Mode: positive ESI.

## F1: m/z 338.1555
70.0659 [22%] [C4H8N+]
84.0451 [13%] [C4H6NO+]
97.0289 [14%] [C5H5O2+]
104.1074 [22%] [C5H14NO+]
110.0605 [18%] [C6H8NO+]
113.0713 [14%] [C5H9N2O+]
114.0554 [22%] [C5H8NO2+]
120.9664 [24%]
159.0764 [30%] [C6H11N2O3+]
162.0761 [11%] [C6H12NO4+]
164.0082 [31%]
176.1029 [19%] [C6H14N3O3+]
180.0868 [13%] [C6H14NO5+]
198.0374 [16%]
237.0870 [100%] [C11H13N2O4+]
238.0906 [16%]
254.1133 [48%] [C11H16N3O4+ (loss of CH8O4)]
267.0976 [26%] [C12H15N2O5+ (loss of H9NO3)]
285.1085 [26%] [C12H17N2O6+ (loss of 2 H2O + NH3)]
302.1352 [11%] [C12H20N3O6+ (loss of 2 H2O)]
303.1184 [28%]
320.1456 [15%] [C12H22N3O7+ (loss of H2O)]
Annotation?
Ion C12H24N3O8+, likely [M+H]+ of C12H23N3O8; structure open. A better scan would help confirm this. Confidence 0.91. RT = 18 s.
Candidates for C12H23N3O8 [M+H]+, with the chance of each: 11% NC(=O)NCCCC(NCC(=O)C(O)C(O)C(O)CO)C(=O)O (in silico) | 3% NC(=O)NCCCC(NCC1(O)OC(CO)C(O)C1O)C(=O)O (in silico) | 86% other

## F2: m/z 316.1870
70.0658 [64%] [C4H8N+]
72.0815 [7%] [C4H10N+]
85.0402 [30%] [C3H5N2O+]
86.0971 [9%] [C5H12N+]
116.0709 [62%] [C5H10NO2+]
132.0115 [15%]
137.0710 [24%] [C7H9N2O+]
140.0926 [7%]
140.1071 [10%] [C8H14NO+]
141.0659 [9%] [C6H9N2O2+]
141.0911 [8%] [C8H13O2+]
156.0436 [7%]
173.1285 [13%] [C8H17N2O2+]
182.0925 [40%] [C8H12N3O2+]
183.1133 [15%] [C9H15N2O2+]
187.2424 [8%]
196.9528 [7%]
200.1030 [100%] [C8H14N3O3+]
201.1230 [40%] [C9H17N2O3+]
220.0193 [8%]
298.1760 [9%]
316.1864 [66%] [C14H26N3O5+ precursor]
Identity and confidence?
Ion C14H26N3O5+, likely [M+H]+ of C14H25N3O5; structure open. Confidence 0.79. RT = 50 s

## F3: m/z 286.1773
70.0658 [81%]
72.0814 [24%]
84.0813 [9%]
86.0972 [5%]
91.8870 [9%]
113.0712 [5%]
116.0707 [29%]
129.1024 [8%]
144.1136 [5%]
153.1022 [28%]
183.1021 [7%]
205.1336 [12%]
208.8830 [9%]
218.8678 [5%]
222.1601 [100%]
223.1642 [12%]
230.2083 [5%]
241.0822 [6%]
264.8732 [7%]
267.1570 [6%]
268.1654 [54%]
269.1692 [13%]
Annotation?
Small ions: 153.1022 C8H13N2O+, 129.1024 C6H13N2O+, 116.0707 C5H10NO2+, 86.0972 C5H12N+, 84.0813 C5H10N+, 72.0814 C4H10N+, 70.0658 C4H8N+. No formula scored well. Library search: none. RT = 124 s

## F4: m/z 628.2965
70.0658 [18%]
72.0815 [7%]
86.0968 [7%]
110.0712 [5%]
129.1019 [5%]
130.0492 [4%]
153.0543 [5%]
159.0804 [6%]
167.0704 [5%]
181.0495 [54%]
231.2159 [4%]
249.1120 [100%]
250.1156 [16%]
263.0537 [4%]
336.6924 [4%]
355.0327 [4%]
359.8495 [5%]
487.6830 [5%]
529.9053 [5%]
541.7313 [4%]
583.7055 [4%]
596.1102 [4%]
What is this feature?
Small ions: 159.0804 C11H11O+, 86.0968 C5H12N+, 72.0815 C4H10N+, 70.0658 C4H8N+. No formula scored well. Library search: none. RT = 160 s

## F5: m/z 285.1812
70.0658 [52%] [C4H8N+]
81.0705 [9%] [C6H9+]
86.0970 [8%] [C5H12N+]
95.0860 [25%] [C7H11+]
99.0445 [8%] [C5H7O2+]
100.1125 [10%] [C6H14N+]
101.0601 [6%] [C5H9O2+]
116.0708 [12%] [C5H10NO2+]
123.0807 [20%] [C8H11O+]
129.0548 [7%] [C6H9O3+]
141.0910 [47%] [C8H13O2+]
158.0923 [8%]
185.0923 [6%] [C8H13N2O3+]
238.1913 [14%]
239.1946 [6%]
240.1954 [12%]
251.1278 [9%]
253.1540 [9%]
267.1702 [100%] [C14H23N2O3+ (loss of H2O)]
268.1652 [20%]
268.1755 [9%]
285.1808 [21%] [C14H25N2O4+ precursor]
Annotation?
Ion C14H25N2O4+, likely [M+H]+ of C14H24N2O4; structure open. Confidence 0.81. RT = 166 s

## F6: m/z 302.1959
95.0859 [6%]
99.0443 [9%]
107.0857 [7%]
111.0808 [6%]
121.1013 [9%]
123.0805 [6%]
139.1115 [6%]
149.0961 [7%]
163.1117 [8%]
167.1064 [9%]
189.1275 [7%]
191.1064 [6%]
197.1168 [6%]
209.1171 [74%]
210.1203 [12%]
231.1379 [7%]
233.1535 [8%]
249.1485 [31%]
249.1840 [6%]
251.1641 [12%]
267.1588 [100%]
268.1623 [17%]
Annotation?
Ion C15H28NO5+, likely [M+NH4]+ of C15H24O5; structure open. RT = 180 s

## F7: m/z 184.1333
67.0549 [49%] [C5H7+]
71.0498 [22%] [C4H7O+]
81.0705 [100%] [C6H9+]
84.9603 [53%]
85.0653 [35%] [C5H9O+ (loss of C5H9NO)]
86.0606 [69%] [C4H8NO+ (loss of C6H10O)]
86.0969 [9%] [C5H12N+ (loss of C5H6O2)]
98.0605 [10%] [C5H8NO+ (loss of C5H10O)]
99.0809 [25%] [C6H11O+ (loss of C4H7NO)]
107.0859 [18%] [C8H11+ (loss of C2H7NO2)]
109.1015 [23%] [C8H13+ (loss of C2H5NO2)]
113.9640 [16%]
114.9566 [14%]
114.9678 [11%]
117.9800 [16%]
121.1014 [16%] [C9H13+ (loss of CH5NO2)]
123.1170 [36%] [C9H15+ (loss of CH3NO2)]
133.1013 [25%]
151.1117 [18%]
162.0074 [12%]
169.1224 [16%]
184.1333 [99%] [C10H18NO2+ precursor]
What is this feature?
Ion C10H18NO2+, likely [M+H]+ of C10H17NO2; structure open. Confidence 0.72. RT = 181 s

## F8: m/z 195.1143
57.0708 [3%]
81.0707 [6%] [C6H9+]
82.9898 [100%] [H4O3P+]
83.9304 [4%]
85.9461 [4%]
93.0705 [3%]
107.0860 [3%]
113.9640 [13%]
125.9645 [6%]
126.9723 [5%]
131.9509 [8%]
133.1015 [3%]
135.0443 [5%]
135.1171 [4%]
149.9615 [14%]
172.9773 [7%]
Best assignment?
Ion formula probably C8H20O3P+. The call may need more than this one scan. Confidence 0.78. RT = 252 s

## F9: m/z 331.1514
80.9486 [3%]
81.0707 [3%]
83.0862 [3%]
95.0858 [4%]
105.0338 [8%] [C7H5O+]
107.0862 [3%]
147.0405 [4%]
149.0598 [100%] [C9H9O2+]
150.0630 [6%]
154.1193 [3%]
171.9534 [4%]
176.9045 [3%]
204.2505 [3%]
235.1460 [3%]
235.1577 [4%]
236.1703 [3%]
279.1916 [4%]
287.9264 [4%]
331.1515 [34%] [C17H24NaO5+ precursor]
Which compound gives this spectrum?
[M+Na]+ of C17H24O5; best candidate, uncertain: 2-(2-hexanoyloxyethoxy)ethyl benzoate, CCCCCC(=O)OCCOCCOC(=O)c1ccccc1. This ion alone may not settle the call. Confidence 0.60. RT = 325 s

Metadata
Organism or sample type: Homo sapiens
Mass spectrometer: Q Exactive
Study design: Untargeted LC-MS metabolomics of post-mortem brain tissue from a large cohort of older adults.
Material: brain tissue
Title: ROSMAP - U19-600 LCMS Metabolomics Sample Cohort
